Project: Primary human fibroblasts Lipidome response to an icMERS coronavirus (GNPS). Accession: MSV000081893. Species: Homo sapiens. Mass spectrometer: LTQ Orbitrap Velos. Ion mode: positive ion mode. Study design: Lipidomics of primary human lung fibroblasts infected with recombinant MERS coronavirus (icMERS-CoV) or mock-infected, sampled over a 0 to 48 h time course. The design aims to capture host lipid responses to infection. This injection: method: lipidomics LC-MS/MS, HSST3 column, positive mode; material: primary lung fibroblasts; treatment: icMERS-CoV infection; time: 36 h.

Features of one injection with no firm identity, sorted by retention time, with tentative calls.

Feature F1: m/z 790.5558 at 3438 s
**over 40%** 184.0726 [C5H15NO4P+], 649.5134 [C36H74O7P+]
**10 to 40%** 120.9657, 164.0076, 185.0762, 186.0768, 627.5316 [C41H71O4+]
**up to 10%** 187.0806, 605.5474 [C39H73O4+], 747.4886
Call: Ion formula probably C42H81NO10P+. This scan alone may not settle the call.

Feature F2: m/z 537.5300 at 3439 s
**over 40%** 282.2782 [C18H36NO+]
**10 to 40%** 281.2943 [C18H37N2+], 299.3046 [C18H39N2O+]
**up to 10%** 149.0444, 254.2469 [C16H32NO+], 271.2736, 299.0607, 300.0609, 310.3093 [C20H40NO+], 327.3359
Call: Tentatively N-[2-(hexadecanoylamino)ethyl]hexadecanamide, CCCCCCCCCCCCCCCC(=O)NCCNC(=O)CCCCCCCCCCCCCCC or a related isomer (C34H68N2O2, [M+H]+). Likely class: Fatty Acyls.
Possible structures for C34H68N2O2 [M+H]+ (probability): 60% N-[2-(hexadecanoylamino)ethyl]hexadecanamide, CCCCCCCCCCCCCCCC(=O)NCCNC(=O)CCCCCCCCCCCCCCC; 4% 2-hexyl-N-[2-(2-hexyldecanoylamino)ethyl]decanamide, CCCCCCCCC(CCCCCC)C(=O)NCCNC(=O)C(CCCCCC)CCCCCCCC; 36% none of these

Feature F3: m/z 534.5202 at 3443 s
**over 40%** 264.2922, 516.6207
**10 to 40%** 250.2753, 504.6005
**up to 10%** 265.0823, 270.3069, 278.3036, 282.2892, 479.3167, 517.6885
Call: Ion formula C35H68NO2+; adduct and structure open. This scan alone may not settle the call. Much of the strong signal is not assigned to this ion.

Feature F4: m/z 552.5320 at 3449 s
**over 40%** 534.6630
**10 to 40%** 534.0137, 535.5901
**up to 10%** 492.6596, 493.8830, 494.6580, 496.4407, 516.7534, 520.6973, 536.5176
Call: Ion formula probably C35H70NO3+. This scan alone may not settle the call.

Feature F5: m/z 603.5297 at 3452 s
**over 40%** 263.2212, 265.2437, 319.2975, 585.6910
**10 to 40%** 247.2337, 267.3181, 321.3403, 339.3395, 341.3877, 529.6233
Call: Ion formula probably C39H71O4+. This scan alone may not settle the call.

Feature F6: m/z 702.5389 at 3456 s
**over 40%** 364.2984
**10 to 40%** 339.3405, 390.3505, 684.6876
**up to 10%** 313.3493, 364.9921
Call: Ion formula C39H77NO7P+; adduct and structure open. Likely class: Glycerophospholipids. This scan alone may not settle the call.

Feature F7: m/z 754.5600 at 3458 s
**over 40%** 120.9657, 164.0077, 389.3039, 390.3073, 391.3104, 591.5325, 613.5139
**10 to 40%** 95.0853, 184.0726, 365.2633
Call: By mass alone: 95.0853 C7H11+. Formula: undetermined. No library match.

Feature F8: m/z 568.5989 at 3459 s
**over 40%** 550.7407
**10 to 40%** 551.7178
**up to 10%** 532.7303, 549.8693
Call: Ion formula probably C37H78NO2+. This scan alone may not settle the call.
